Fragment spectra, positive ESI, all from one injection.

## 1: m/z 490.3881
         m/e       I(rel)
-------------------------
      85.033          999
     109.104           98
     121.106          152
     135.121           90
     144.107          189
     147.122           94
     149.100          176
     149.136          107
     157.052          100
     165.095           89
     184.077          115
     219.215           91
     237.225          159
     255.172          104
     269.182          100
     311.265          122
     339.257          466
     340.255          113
Best ion formula, uncertain: C30H52NO4+. A better scan would help confirm this. tR 5.3 min.

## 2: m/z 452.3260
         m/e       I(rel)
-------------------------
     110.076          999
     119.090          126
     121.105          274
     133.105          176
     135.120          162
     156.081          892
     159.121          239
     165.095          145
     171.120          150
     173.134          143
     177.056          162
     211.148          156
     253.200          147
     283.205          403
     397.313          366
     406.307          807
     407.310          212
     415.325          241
No confident match or formula. tR 4.6 min.

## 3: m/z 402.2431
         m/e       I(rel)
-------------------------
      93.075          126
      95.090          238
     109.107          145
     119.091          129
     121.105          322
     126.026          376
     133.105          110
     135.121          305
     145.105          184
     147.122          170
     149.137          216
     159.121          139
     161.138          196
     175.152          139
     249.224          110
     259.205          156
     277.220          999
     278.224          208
Not annotated. tR 5.7 min.

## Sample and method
Species: Mus musculus
Acquired on: impact
Study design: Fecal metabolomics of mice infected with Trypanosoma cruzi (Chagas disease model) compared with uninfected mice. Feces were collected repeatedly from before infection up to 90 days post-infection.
Sample metadata: treatment: uninfected control; latitude and longitude as deposited: 32.84 N, 117.26 W; material: feces; method: LC-MS C18 positive ESI, maXis Impact; extract: 50% methanol; infection phase: post; health: healthy; time: day 14 post-infection
